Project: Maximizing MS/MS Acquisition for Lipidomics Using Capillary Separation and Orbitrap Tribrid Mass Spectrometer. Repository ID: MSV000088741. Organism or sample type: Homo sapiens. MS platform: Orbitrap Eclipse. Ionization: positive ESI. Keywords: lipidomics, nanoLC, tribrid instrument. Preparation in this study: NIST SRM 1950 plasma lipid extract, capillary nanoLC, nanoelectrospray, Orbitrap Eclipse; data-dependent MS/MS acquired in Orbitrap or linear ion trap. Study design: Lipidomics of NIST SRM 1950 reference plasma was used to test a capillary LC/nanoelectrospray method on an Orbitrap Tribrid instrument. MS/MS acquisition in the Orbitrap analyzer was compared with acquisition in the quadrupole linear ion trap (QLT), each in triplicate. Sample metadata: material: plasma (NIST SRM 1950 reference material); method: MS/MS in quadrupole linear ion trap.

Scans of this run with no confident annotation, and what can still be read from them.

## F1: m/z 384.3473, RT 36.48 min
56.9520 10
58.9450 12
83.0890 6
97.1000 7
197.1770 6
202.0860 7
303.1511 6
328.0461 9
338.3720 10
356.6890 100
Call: Ion formula probably C23H46NO3+. Much of the strong signal is not assigned to this ion.

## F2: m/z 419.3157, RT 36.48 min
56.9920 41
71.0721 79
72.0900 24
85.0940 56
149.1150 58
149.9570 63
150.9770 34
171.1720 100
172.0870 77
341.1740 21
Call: Ion formula probably C26H43O4+. A better scan would help confirm this. Much of the strong signal is not assigned to this ion.

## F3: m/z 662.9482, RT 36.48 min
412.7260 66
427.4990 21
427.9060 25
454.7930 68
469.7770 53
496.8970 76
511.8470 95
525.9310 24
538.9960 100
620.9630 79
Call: Likely inorganic or metal-containing ion. Estimated probability 0.65.

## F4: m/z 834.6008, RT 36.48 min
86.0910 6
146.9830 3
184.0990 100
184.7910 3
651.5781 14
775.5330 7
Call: Ion formula probably C48H85NO8P+. A better scan would help confirm this. Much of the strong signal is not assigned to this ion.

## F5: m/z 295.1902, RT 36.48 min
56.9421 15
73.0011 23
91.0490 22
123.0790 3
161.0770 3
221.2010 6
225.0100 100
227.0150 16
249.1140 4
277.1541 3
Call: Ion formula probably C17H27O4+. This ion alone may not settle the call. Much of the strong signal is not assigned to this ion.

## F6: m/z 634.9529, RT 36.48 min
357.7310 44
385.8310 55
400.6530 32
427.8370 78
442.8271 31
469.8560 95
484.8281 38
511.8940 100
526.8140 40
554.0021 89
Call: Likely inorganic or metal-containing ion. Estimated probability 0.65.

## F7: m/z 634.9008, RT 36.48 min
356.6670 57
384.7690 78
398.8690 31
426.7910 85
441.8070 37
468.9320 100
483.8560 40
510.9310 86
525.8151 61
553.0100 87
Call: Likely inorganic or metal-containing ion. Estimated probability 0.65.

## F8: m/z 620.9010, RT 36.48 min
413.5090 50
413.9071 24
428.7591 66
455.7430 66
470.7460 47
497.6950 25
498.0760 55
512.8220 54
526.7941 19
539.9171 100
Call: Likely inorganic or metal-containing ion. Estimated probability 0.65.

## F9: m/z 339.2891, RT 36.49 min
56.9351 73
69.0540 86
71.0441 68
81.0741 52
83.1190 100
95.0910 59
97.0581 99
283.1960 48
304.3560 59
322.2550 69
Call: Ion formula probably C21H39O3+. Possibly formed in the source. Much of the strong signal is not assigned to this ion.

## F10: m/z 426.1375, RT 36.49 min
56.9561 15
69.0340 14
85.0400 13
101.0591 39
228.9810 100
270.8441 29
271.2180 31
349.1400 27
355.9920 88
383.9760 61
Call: Unknown.

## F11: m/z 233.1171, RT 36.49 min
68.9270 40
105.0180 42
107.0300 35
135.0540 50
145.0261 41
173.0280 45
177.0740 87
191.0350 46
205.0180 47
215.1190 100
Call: No annotation.

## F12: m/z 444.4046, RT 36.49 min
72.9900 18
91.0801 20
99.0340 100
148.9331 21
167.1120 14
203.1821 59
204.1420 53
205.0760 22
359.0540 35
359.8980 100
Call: Ion formula probably C26H54NO4+. Much of the strong signal is not assigned to this ion.

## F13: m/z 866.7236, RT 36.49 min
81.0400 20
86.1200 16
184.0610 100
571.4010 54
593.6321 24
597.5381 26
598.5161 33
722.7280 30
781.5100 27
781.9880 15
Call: Ion formula probably C55H96NO6+.

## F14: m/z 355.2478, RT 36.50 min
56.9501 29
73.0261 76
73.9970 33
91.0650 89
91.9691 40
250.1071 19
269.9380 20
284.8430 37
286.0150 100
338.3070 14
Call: Likely siloxane background ion. A better scan would help confirm this. Estimated probability 0.93.

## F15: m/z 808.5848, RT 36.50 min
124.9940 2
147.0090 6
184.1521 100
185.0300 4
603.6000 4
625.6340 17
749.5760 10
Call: Ion formula probably C46H83NO8P+. Much of the strong signal is not assigned to this ion.

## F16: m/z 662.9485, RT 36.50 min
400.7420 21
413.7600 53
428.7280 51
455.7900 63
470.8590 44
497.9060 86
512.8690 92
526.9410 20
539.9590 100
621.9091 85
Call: Likely inorganic or metal-containing ion. Estimated probability 0.65.

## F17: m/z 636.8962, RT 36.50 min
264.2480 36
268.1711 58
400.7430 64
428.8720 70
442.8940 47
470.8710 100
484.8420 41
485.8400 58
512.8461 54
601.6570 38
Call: Likely inorganic or metal-containing ion. Estimated probability 0.65.

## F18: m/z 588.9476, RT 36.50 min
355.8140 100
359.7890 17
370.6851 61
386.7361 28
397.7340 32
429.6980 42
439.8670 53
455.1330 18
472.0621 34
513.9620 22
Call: Likely inorganic or metal-containing ion. Estimated probability 0.65.

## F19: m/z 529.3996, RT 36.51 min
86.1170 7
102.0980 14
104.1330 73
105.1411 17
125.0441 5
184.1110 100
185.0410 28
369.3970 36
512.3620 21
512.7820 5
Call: Ion formula probably C32H53N2O4+.

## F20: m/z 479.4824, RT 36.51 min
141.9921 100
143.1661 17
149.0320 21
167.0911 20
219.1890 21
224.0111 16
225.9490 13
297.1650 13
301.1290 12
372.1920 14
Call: No confident match or formula.

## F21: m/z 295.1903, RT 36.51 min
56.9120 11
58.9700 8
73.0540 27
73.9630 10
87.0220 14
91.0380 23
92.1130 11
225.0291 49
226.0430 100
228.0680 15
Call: Likely siloxane background ion. A better scan would help confirm this. Estimated probability 0.93.

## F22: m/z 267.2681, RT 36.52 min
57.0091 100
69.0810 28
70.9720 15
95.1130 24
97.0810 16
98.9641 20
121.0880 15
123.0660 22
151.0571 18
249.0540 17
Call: No confident match or formula.

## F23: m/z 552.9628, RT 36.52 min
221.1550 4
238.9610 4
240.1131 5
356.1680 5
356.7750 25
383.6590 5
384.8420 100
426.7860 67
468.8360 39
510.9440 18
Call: Likely inorganic or metal-containing ion. A better scan would help confirm this. Estimated probability 0.77.

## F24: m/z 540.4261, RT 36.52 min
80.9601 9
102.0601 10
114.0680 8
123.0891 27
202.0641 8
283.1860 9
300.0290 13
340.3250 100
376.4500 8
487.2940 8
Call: Ion formula probably C31H58NO6+. Much of the strong signal is not assigned to this ion.

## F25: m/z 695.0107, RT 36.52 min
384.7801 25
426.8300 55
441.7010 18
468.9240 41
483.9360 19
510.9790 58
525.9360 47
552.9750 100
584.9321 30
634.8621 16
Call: Likely inorganic or metal-containing ion. Estimated probability 0.65.

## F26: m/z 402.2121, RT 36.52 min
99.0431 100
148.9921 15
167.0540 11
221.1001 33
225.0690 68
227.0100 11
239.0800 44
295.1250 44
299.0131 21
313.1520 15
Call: Likely siloxane background ion. A better scan would help confirm this. Estimated probability 0.93.

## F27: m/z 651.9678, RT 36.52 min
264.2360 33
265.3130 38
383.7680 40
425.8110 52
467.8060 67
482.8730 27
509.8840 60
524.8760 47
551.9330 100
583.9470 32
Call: Likely inorganic or metal-containing ion. Estimated probability 0.65.

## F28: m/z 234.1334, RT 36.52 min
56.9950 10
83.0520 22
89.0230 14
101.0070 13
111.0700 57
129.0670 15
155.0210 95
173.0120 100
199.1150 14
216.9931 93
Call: Ion formula probably C10H20NO5+. A better scan would help confirm this. Much of the strong signal is not assigned to this ion.

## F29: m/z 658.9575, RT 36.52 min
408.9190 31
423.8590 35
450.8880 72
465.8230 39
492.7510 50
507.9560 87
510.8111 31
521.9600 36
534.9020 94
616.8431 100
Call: Likely inorganic or metal-containing ion. Estimated probability 0.65.

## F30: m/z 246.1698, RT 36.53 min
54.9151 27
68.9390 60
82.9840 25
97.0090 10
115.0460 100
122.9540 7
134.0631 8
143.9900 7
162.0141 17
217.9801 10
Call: Ion formula probably C12H24NO4+. A better scan would help confirm this. Much of the strong signal is not assigned to this ion.
